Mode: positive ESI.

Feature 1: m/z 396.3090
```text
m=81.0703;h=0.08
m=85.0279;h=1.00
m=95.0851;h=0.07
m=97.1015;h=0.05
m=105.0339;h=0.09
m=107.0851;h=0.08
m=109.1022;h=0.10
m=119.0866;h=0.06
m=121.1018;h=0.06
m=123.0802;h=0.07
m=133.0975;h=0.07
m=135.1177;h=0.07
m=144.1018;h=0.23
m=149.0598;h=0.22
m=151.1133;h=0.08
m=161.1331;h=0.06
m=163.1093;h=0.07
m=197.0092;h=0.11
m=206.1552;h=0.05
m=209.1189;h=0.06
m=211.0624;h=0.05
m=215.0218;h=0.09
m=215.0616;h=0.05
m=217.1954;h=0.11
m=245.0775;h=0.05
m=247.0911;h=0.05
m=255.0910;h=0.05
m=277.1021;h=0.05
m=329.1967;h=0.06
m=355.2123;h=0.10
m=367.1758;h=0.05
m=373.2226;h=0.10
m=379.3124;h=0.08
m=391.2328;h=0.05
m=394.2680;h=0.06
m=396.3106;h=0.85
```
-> Tentative composition C23H42NO4+. Class: Fatty Acyls. Elutes at 6.3 min.
Peaks: 81.0703: C6H9+ | 85.0279: C4H5O2+ | 95.0851: C7H11+ | 97.1015: C7H13+ | 105.0339: C7H5O+ | 107.0851: C8H11+ | 109.1022: C8H13+ | 119.0866: C9H11+ | 121.1018: C9H13+ | 123.0802: C8H11O+ | 135.1177: C10H15+ | 144.1018: C7H14NO2+ | 149.0598: C9H9O2+ | 151.1133: C10H15O+ | 161.1331: C12H17+ | 206.1552: C13H20NO+ | 209.1189: C12H17O3+ | 217.1954: C16H25+ | 396.3106: C23H42NO4+ (precursor)

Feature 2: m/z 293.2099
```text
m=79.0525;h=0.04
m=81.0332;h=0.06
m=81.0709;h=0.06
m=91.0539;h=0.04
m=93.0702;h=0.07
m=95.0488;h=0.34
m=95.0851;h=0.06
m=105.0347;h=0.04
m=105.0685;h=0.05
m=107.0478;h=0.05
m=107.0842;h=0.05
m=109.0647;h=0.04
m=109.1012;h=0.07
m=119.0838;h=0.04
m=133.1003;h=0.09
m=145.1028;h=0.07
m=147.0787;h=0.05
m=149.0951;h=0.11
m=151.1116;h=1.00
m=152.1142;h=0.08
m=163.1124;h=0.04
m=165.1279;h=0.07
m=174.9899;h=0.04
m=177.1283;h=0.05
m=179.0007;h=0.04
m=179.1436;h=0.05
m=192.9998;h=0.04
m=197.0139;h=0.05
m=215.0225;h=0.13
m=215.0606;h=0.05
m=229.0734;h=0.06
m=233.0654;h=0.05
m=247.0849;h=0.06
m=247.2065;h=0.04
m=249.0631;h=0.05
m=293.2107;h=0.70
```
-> C16H30NaO3+; most likely C16H30O3 as [M+Na]+. No structure assigned. Elutes at 6.3 min.
Peaks: 81.0332: C5H5O+ | 81.0709: C6H9+ | 93.0702: C7H9+ | 109.0647: C7H9O+ | 109.1012: C8H13+ | 145.1028: C11H13+ | 147.0787: C8H12NaO+ | 151.1116: C10H15O+ | 165.1279: C11H17O+ | 179.1436: C12H19O+ | 293.2107: C16H30NaO3+ (precursor)

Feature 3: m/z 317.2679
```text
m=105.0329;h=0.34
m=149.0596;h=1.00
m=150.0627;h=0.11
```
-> C18H37O4+; most likely C18H36O4 as [M+H]+. No structure assigned. Elutes at 6.3 min.

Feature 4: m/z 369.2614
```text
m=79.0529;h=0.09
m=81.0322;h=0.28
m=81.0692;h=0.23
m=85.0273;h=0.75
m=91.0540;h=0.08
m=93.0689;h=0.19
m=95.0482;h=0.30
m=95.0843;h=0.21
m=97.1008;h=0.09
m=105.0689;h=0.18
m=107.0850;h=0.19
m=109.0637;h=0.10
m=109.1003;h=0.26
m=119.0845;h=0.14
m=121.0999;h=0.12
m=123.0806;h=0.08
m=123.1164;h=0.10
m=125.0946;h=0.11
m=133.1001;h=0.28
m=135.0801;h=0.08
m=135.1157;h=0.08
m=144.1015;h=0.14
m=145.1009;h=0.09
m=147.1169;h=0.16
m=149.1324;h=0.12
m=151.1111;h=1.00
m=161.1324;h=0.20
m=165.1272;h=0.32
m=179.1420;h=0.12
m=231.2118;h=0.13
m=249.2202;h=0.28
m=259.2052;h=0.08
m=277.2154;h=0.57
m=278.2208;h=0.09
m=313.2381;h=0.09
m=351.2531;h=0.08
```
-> Probably MG 18:3;O, C21H36O5, as [M+H]+. Elutes at 6.4 min.
Peaks: 79.0529: C6H7+ | 81.0322: C5H5O+ | 81.0692: C6H9+ | 85.0273: C4H5O2+ | 91.0540: C7H7+ | 93.0689: C7H9+ | 95.0482: C6H7O+ | 95.0843: C7H11+ | 97.1008: C7H13+ | 105.0689: C8H9+ | 107.0850: C8H11+ | 109.0637: C7H9O+ | 109.1003: C8H13+ | 119.0845: C9H11+ | 121.0999: C9H13+ | 123.0806: C8H11O+ | 123.1164: C9H15+ | 125.0946: C8H13O+ | 133.1001: C10H13+ | 135.0801: C9H11O+ | 135.1157: C10H15+ | 145.1009: C11H13+ | 147.1169: C11H15+ | 149.1324: C11H17+ | 151.1111: C10H15O+ | 161.1324: C12H17+ | 165.1272: C11H17O+ | 179.1420: C12H19O+ | 231.2118: C17H27+ | 249.2202: C17H29O+ | 259.2052: C18H27O+ | 277.2154: C18H29O2+ (loss of C3H8O3) | 313.2381: C18H33O4+ (loss of C3H4O) | 351.2531: C21H35O4+ (loss of H2O)

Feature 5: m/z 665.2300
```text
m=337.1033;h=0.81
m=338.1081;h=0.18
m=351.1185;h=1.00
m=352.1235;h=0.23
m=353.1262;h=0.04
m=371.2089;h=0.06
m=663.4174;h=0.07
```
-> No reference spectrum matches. Formula candidates: C28H41O18+ (87% of fragment height). Top candidate: [M+H]+ of C28H40O18. Elutes at 6.4 min.

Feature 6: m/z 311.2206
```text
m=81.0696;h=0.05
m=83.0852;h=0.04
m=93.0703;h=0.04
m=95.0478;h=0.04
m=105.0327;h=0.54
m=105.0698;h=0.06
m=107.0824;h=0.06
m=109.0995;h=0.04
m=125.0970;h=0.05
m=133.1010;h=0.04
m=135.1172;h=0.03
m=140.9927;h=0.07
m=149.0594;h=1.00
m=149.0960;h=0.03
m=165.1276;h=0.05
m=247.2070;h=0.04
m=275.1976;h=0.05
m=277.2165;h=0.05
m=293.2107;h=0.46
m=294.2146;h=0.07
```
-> C18H31O4+; most likely C18H30O4 as [M+H]+. No structure assigned. Elutes at 6.3 min.
Peaks: 81.0696: C6H9+ | 83.0852: C6H11+ | 105.0327: C7H5O+ | 105.0698: C8H9+ | 125.0970: C8H13O+ | 133.1010: C10H13+ | 149.0594: C9H9O2+ | 165.1276: C11H17O+ | 293.2107: C18H29O3+ (loss of H2O)

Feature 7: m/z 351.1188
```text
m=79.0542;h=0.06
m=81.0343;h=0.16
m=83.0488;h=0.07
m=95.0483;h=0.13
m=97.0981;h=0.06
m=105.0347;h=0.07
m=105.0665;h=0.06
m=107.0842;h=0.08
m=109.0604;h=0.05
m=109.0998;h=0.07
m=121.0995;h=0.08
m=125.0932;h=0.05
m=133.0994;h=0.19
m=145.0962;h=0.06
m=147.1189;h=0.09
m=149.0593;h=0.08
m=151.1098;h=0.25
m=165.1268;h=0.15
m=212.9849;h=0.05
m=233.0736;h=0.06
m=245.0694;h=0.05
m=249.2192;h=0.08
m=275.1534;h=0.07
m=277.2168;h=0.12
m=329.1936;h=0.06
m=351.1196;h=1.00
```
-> Tentative composition C21H19O5+. A better scan would help confirm this. Elutes at 6.4 min.

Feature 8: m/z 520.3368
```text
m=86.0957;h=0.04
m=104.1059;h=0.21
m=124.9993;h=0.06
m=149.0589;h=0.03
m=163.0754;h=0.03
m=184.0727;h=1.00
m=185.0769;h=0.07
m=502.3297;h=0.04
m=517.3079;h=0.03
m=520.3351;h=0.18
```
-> Tentatively the lipid LPC 18:2 (C26H50NO7P, [M+H]+). Elutes at 6.3 min.
Peaks: 86.0957: C5H12N+ | 104.1059: C5H14NO+ | 124.9993: C2H6O4P+ | 184.0727: C5H15NO4P+ | 502.3297: C26H49NO6P+ (loss of H2O) | 520.3351: C26H51NO7P+ (precursor)

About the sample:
Source: Homo sapiens
MS platform: maXis
Preparation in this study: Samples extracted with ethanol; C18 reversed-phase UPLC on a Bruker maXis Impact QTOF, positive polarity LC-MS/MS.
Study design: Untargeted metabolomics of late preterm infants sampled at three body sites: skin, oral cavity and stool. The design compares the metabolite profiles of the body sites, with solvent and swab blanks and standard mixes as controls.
Run details: material: feces; clinical group: healthy late preterm infant; method: C18 RP-UPLC maXis Impact positive mode
